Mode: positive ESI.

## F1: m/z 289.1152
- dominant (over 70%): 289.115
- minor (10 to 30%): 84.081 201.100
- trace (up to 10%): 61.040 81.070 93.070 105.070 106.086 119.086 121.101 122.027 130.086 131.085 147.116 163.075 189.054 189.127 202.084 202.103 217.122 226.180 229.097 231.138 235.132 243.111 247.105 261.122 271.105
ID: Ion C13H18N2NaO4+, likely [M+Na]+ of C13H18N2O4; structure open. Class: Carboxylic acids and derivatives. Confidence 0.86. Observed at 177 s.
Peak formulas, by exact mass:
289.115 C13H18N2NaO4+ precursor
271.105 C13H16N2NaO3+ (loss of H2O)
247.105 C11H16N2NaO3+ (loss of C2H2O)
202.084 C10H13NNaO2+ (loss of C3H5NO2)
201.100 C10H14N2NaO+ (loss of C3H4O3)
130.086 C6H12NO2+
106.086 C4H12NO2+
93.070 C7H9+
84.081 C5H10N+
81.070 C6H9+

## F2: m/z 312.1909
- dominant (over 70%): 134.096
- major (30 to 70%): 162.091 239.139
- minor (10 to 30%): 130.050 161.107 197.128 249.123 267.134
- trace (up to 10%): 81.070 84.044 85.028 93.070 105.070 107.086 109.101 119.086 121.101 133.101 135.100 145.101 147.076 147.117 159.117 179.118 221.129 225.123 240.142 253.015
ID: Ion formula probably C15H26N3O4+. Another ion of the same compound would help confirm this. Confidence 0.50. Observed at 178 s.
Peak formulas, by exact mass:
267.134 C13H19N2O4+ (loss of C2H7N)
249.123 C13H17N2O3+ (loss of C2H9NO)
239.139 C12H19N2O3+ (loss of C3H7NO)
225.123 C11H17N2O3+ (loss of C4H9NO)
221.129 C12H17N2O2+ (loss of C3H9NO2)
197.128 C10H17N2O2+
179.118 C10H15N2O+
162.091 C10H12NO+
161.107 C10H13N2+
159.117 C12H15+
147.117 C11H15+
147.076 C5H11N2O3+
145.101 C11H13+
134.096 C9H12N+
133.101 C10H13+
130.050 C5H8NO3+
121.101 C9H13+
119.086 C9H11+
105.070 C8H9+
93.070 C7H9+
85.028 C4H5O2+
84.044 C4H6NO+
81.070 C6H9+

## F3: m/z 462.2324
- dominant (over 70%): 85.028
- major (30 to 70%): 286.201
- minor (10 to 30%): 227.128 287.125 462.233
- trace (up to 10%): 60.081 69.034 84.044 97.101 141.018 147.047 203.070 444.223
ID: Ion C21H36NO10+, likely [M+H]+ of C21H35NO10; structure open. Class: Fatty Acyls. Confidence 0.84. Observed at 179 s.
Peak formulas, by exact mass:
462.233 C21H36NO10+ precursor
444.223 C21H34NO9+ (loss of H2O)
286.201 C15H28NO4+
227.128 C12H19O4+
203.070 C12H11O3+
97.101 C7H13+
85.028 C4H5O2+
69.034 C4H5O+
60.081 C3H10N+

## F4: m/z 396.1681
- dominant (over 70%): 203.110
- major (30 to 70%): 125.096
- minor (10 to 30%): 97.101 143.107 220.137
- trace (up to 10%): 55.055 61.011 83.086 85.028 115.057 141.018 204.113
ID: Ion formula probably C16H30NO8S+. Confidence 0.78. Observed at 180 s.
Peak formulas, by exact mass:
220.137 C10H22NO2S+
203.110 C10H19O2S+
143.107 C8H15O2+
125.096 C8H13O+
115.057 C6H11S+
97.101 C7H13+
85.028 C4H5O2+
83.086 C6H11+
61.011 C2H5S+

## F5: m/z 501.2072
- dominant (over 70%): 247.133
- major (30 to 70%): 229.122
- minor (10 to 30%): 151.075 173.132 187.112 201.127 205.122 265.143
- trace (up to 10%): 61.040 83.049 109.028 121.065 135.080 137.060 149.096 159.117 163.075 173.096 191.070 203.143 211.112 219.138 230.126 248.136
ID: By mass alone: 173.132 C13H17+, 149.096 C10H13O+, 135.080 C9H11O+, 121.065 C8H9O+. Tentative formulas, best first: C22H33N2O11+ (100% of fragment height). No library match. Observed at 180 s.

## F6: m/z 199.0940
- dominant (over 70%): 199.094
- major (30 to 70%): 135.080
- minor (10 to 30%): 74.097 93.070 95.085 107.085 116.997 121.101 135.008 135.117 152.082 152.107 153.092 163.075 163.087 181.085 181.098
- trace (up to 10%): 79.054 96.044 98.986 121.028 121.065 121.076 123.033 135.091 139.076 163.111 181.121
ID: By mass alone: 152.082 C7H10N3O+, 135.091 C8H11N2+, 121.076 C7H9N2+. Formula: undetermined. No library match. Observed at 180 s.

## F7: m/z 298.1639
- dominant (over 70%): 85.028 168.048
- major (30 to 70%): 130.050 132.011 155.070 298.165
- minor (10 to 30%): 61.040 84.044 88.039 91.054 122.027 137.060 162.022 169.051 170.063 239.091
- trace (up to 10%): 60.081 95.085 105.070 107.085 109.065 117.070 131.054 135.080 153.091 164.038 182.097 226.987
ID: Precursor loses C3H9N to 239.091. By mass alone: 155.070 C8H11O3+, 135.080 C9H11O+, 130.050 C5H8NO3+, 117.070 C9H9+, 109.065 C7H9O+, 107.085 C8H11+, 105.070 C8H9+, 91.054 C7H7+, 88.039 C3H6NO2+, 85.028 C4H5O2+, 84.044 C4H6NO+. Possible markers: 85.028 (the acylcarnitine marker), 84.044 (glutamate or glutamine fragment). Formula: undetermined. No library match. Observed at 181 s.

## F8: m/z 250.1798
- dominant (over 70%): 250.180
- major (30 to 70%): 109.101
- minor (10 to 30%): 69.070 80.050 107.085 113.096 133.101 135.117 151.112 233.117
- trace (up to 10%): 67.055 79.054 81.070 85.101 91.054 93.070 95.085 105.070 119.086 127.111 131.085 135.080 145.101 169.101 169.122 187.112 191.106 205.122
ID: Ion C15H24NO2+, likely [M]+ of C15H24NO2; structure open. Confidence 0.76. Observed at 181 s.
Structure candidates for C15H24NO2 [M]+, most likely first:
0.49 10-pyridin-1-ium-1-yldecanoic acid, O=C(O)CCCCCCCCC[n+]1ccccc1
0.51 something else
Peak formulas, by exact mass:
250.180 C15H24NO2+ precursor
205.122 C13H17O2+ (loss of C2H7N)
191.106 C12H15O2+ (loss of C3H9N)
187.112 C13H15O+ (loss of C2H9NO)
169.122 C10H17O2+ (loss of C5H7N)
169.101 C13H13+ (loss of C2H11NO2)
151.112 C10H15O+ (loss of C5H9NO)
145.101 C11H13+
135.117 C10H15+
135.080 C9H11O+
133.101 C10H13+
131.085 C10H11+
127.111 C8H15O+
119.086 C9H11+
113.096 C7H13O+
109.101 C8H13+
107.085 C8H11+
105.070 C8H9+
95.085 C7H11+
93.070 C7H9+
91.054 C7H7+
85.101 C6H13+
81.070 C6H9+
80.050 C5H6N+
79.054 C6H7+
69.070 C5H9+
67.055 C5H7+

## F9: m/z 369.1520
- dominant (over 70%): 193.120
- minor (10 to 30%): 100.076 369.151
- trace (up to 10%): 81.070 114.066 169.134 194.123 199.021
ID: Ion C16H26NaO8+, likely [M+Na]+ of C16H26O8; structure open. A better scan would help confirm this. Confidence 0.89. Observed at 182 s.
Peak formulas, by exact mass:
369.151 C16H26NaO8+ precursor
199.021 C6H8NaO6+
193.120 C10H18NaO2+
81.070 C6H9+

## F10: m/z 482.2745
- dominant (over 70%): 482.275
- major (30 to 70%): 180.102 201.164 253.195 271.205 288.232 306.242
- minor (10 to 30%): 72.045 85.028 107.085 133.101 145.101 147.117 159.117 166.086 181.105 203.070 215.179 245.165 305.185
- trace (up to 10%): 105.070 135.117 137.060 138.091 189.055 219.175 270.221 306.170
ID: Ion C25H40NO8+, likely [M+H]+ of C25H39NO8; structure open. Class: Steroids and steroid derivatives. Confidence 0.87. Observed at 183 s.
Peak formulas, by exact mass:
482.275 C25H40NO8+ precursor
306.242 C19H32NO2+
306.170 C17H24NO4+
288.232 C19H30NO+
271.205 C19H27O+
270.221 C19H28N+
253.195 C19H25+
219.175 C15H23O+
215.179 C16H23+
203.070 C12H11O3+
201.164 C15H21+
189.055 C11H9O3+
180.102 C10H14NO2+
166.086 C9H12NO2+
159.117 C12H15+
147.117 C11H15+
145.101 C11H13+
138.091 C8H12NO+
137.060 C8H9O2+
135.117 C10H15+
133.101 C10H13+
107.085 C8H11+
105.070 C8H9+
85.028 C4H5O2+
72.045 C3H6NO+

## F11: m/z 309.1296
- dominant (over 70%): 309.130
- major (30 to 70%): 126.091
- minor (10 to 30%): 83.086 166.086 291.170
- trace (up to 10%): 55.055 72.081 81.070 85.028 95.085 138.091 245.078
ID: Ion formula probably C14H22NaO6+. Another ion of the same compound would help confirm this. Observed at 184 s.

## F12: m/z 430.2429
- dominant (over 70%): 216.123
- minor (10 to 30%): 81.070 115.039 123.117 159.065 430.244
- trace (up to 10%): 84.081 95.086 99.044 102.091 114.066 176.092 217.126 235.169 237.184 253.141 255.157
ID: Likely COC(=O)CCC(=O)OCCN1C(C)(C)CC(OC(=O)CCC(=O)OC)CC1(C)C (C21H35NO8, [M+H]+). Confidence 0.76. Observed at 185 s.
Structure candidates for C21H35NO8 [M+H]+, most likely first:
0.76 COC(=O)CCC(=O)OCCN1C(C)(C)CC(OC(=O)CCC(=O)OC)CC1(C)C
0.24 something else
Peak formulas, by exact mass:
430.244 C21H36NO8+ precursor
237.184 C15H25O2+
235.169 C15H23O2+
216.123 C10H18NO4+
176.092 C7H14NO4+
159.065 C7H11O4+
123.117 C9H15+
115.039 C5H7O3+
102.091 C5H12NO+
99.044 C5H7O2+
95.086 C7H11+
84.081 C5H10N+ tetrahydropyridinium (piperidine type)
81.070 C6H9+

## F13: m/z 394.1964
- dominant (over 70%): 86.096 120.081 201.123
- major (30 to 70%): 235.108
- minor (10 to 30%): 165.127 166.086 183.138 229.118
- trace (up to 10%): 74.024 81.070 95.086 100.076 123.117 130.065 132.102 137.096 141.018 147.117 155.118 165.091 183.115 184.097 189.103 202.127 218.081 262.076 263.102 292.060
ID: Tentatively Leu-Phe-Asp, CC(C)CC(N)C(=O)NC(Cc1ccccc1)C(=O)NC(CC(=O)O)C(=O)O or a related isomer (C19H27N3O6, [M+H]+). Confidence 0.52. Observed at 185 s.
Peak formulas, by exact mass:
263.102 C13H15N2O4+
235.108 C12H15N2O3+
229.118 C10H17N2O4+
218.081 C12H12NO3+
201.123 C9H17N2O3+
189.103 C11H13N2O+
184.097 C9H14NO3+
183.138 C11H19O2+
166.086 C9H12NO2+
165.127 C11H17O+
165.091 C10H13O2+
155.118 C8H15N2O+
147.117 C11H15+
132.102 C6H14NO2+
130.065 C9H8N+
123.117 C9H15+
120.081 C8H10N+
100.076 C5H10NO+
95.086 C7H11+
86.096 C5H12N+

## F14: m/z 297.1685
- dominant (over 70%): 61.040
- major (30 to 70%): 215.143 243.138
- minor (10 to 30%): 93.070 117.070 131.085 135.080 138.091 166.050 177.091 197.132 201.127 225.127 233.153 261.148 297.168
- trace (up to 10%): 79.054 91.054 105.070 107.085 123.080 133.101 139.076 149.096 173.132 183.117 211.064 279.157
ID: Ion formula probably C16H25O5+. Another ion of the same compound would help confirm this. Confidence 0.74. Observed at 185 s.
Peak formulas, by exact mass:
297.168 C16H25O5+ precursor
261.148 C16H21O3+ (loss of 2 H2O)
243.138 C16H19O2+ (loss of 3 H2O)
233.153 C15H21O2+ (loss of CH2O2 + H2O)
225.127 C16H17O+ (loss of H8O4)
215.143 C15H19O+ (loss of CH6O4)
201.127 C14H17O+ (loss of C2H8O4)
197.132 C15H17+
183.117 C14H15+
177.091 C11H13O2+
173.132 C13H17+
149.096 C10H13O+
139.076 C8H11O2+
135.080 C9H11O+
133.101 C10H13+
131.085 C10H11+
123.080 C8H11O+
117.070 C9H9+
107.085 C8H11+
105.070 C8H9+
93.070 C7H9+
91.054 C7H7+
79.054 C6H7+

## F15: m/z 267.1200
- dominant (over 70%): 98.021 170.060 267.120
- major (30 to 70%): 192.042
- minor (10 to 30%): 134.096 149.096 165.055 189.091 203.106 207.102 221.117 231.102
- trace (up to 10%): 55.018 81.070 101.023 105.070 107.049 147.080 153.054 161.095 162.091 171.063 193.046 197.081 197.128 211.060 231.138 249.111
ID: The ion is C12H20NaO5+. Another ion of the same compound would help confirm this. Observed at 186 s.

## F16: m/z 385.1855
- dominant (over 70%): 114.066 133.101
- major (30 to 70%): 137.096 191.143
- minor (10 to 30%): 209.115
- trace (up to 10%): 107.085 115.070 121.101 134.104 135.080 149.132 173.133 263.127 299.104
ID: Ion C19H29O8+, likely [M+H]+ of C19H28O8; structure open. Class: Fatty Acyls. Confidence 0.89. Observed at 187 s.
Structure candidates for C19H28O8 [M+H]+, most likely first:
0.13 CC1=CC(=O)CC(C)(C)C1C=CC(C)OC1OC(C(=O)O)C(O)C(O)C1O (in silico)
0.87 something else
Peak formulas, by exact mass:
191.143 C13H19O+
173.133 C13H17+
149.132 C11H17+
137.096 C9H13O+
135.080 C9H11O+
133.101 C10H13+
121.101 C9H13+
107.085 C8H11+

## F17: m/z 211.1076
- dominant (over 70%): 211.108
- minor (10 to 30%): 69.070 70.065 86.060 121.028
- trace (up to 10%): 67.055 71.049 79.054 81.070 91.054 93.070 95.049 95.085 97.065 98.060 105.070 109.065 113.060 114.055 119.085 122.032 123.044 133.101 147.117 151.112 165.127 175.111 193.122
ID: Ion formula probably C10H15N2O3+. Confidence 0.59. Observed at 187 s.
Structure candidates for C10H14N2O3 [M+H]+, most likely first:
0.31 Cyclic-Pro-hyp, O=C1C2CC(O)CN2C(=O)C2CCCN12
0.69 something else
Peak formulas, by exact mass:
211.108 C10H15N2O3+ precursor
123.044 C7H7O2+ (loss of C3H8N2O)
121.028 C7H5O2+ (loss of C3H10N2O)
119.085 C9H11+ (loss of CH4N2O3)
114.055 C5H8NO2+ (loss of C5H7NO)
113.060 C6H9O2+ (loss of C4H6N2O)
109.065 C7H9O+
105.070 C8H9+
98.060 C5H8NO+
97.065 C6H9O+
95.085 C7H11+
95.049 C6H7O+
93.070 C7H9+
91.054 C7H7+
86.060 C4H8NO+
81.070 C6H9+
79.054 C6H7+
71.049 C4H7O+
70.065 C4H8N+
69.070 C5H9+
67.055 C5H7+

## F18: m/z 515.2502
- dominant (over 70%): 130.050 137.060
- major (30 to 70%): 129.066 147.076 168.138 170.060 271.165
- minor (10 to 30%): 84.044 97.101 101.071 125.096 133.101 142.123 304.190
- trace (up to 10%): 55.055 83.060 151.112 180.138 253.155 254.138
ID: Ion C26H35N4O7+, likely [M+H]+ of C26H34N4O7; structure open. Class: Carboxylic acids and derivatives. Confidence 0.76. Observed at 189 s.
Peak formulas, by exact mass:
304.190 C18H26NO3+
271.165 C13H23N2O4+
254.138 C13H20NO4+
180.138 C11H18NO+
170.060 C11H8NO+
168.138 C10H18NO+
151.112 C10H15O+
147.076 C5H11N2O3+
142.123 C8H16NO+
137.060 C8H9O2+
133.101 C10H13+
130.050 C5H8NO3+
129.066 C5H9N2O2+
125.096 C8H13O+
101.071 C4H9N2O+
97.101 C7H13+
84.044 C4H6NO+
83.060 C4H7N2+
55.055 C4H7+

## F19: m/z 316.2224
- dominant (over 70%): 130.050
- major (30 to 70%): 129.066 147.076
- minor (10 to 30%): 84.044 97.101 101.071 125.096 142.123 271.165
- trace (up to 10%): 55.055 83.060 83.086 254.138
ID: Ion C15H30N3O4+, likely [M+NH4]+ of C15H26N2O4; structure open. Class: Carboxylic acids and derivatives. Confidence 0.77. Observed at 189 s.
Peak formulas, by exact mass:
271.165 C13H23N2O4+ (loss of C2H7N)
147.076 C5H11N2O3+
142.123 C8H16NO+
130.050 C5H8NO3+
129.066 C5H9N2O2+
125.096 C8H13O+
101.071 C4H9N2O+
97.101 C7H13+
84.044 C4H6NO+
83.060 C4H7N2+
55.055 C4H7+

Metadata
Organism: Homo sapiens
MS platform: Q Exactive
Study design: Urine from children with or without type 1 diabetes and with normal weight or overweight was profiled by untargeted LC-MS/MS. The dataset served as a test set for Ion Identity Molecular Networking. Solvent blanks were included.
Sample: clinical group: type 1 diabetes, overweight; material: urine; method: C18 RP-UHPLC, positive mode, Q Exactive
Title: IIN - Seed Urine Data
